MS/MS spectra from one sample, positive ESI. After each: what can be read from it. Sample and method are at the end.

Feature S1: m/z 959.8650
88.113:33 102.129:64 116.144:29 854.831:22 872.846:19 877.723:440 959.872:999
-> Fragments with one fitting formula: 116.144 C7H18N+, 102.129 C6H16N+, 88.113 C5H14N+. Retention time: 10.3 min.

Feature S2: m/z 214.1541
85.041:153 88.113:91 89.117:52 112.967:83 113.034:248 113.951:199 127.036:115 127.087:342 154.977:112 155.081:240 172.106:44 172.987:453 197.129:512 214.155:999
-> Ion C10H20N3O2+, likely [M+H]+ of C10H19N3O2; structure open. Estimated probability 0.83. Retention time: 15.4 min.
Peak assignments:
- 88.113 C5H14N+ (loss of C5H6N2O2)
- 113.034 C4H5N2O2+ (loss of C6H15N)
- 127.087 C6H11N2O+ (loss of C4H9NO)
- 155.081 C7H11N2O2+ (loss of C3H9N)
- 197.129 C10H17N2O2+ (loss of NH3)
- 214.155 C10H20N3O2+ precursor

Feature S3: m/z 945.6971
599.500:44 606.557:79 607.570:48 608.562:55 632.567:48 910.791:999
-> Best ion formula, uncertain: C61H94NaO6+. This ion alone may not settle the call. Retention time: 9.6 min.

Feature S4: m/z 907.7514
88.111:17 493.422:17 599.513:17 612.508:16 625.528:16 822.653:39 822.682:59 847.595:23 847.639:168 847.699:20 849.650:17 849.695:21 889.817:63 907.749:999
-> Best ion formula, uncertain: C58H100NO6+. What was isolated is the M+1 isotope of that ion. Retention time: 9.8 min.

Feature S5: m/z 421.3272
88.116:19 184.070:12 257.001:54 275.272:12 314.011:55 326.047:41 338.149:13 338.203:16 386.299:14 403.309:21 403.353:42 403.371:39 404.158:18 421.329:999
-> No annotation. Retention time: 3.9 min.

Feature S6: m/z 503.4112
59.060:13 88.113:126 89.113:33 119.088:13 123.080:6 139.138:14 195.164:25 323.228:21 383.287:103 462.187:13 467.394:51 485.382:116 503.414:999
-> Fragments with one fitting formula: 88.113 C5H14N+, 59.060 C2H7N2+. Retention time: 2.8 min.

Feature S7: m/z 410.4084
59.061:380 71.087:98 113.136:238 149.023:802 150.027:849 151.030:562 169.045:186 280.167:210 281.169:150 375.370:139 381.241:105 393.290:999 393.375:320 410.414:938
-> Fragments with one fitting formula: 59.061 C2H7N2+. Retention time: 5.2 min.

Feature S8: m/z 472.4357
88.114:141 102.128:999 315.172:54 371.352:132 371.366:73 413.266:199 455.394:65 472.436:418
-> Tentative formulas, best first: C28H58NO4+ 0.62. Assuming C28H58NO4+: main product ions: 371.366 C27H47+, 371.352 C23H47O3+, 102.128 C6H16N+. Retention time: 11.1 min.

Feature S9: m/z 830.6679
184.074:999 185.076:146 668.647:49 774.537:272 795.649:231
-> Tentatively the lipid PC 39:1 (C47H92NO8P, [M+H]+). A better scan would help confirm this. Estimated probability 0.67. Retention time: 8.0 min.
Peak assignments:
- 184.074 C5H15NO4P+
- 795.649 C47H90NO6P+•

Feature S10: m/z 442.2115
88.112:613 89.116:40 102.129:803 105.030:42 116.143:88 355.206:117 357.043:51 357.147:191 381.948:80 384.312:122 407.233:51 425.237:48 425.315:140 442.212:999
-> Fragments with one fitting formula: 116.143 C7H18N+, 102.129 C6H16N+, 88.112 C5H14N+. Tentative formulas, best first: C27H28N3O3+ 0.24. Retention time: 14.9 min.

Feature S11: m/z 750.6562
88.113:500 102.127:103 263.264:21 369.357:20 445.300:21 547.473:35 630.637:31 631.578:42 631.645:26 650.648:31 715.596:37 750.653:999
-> Best ion formula, uncertain: C46H88NO6+. A better scan would help confirm this. Retention time: 8.5 min.

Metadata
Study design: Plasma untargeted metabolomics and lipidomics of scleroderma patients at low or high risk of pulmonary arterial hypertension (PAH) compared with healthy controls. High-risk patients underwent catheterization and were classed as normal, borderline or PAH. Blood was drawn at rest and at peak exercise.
Run type: pooled QC
Method: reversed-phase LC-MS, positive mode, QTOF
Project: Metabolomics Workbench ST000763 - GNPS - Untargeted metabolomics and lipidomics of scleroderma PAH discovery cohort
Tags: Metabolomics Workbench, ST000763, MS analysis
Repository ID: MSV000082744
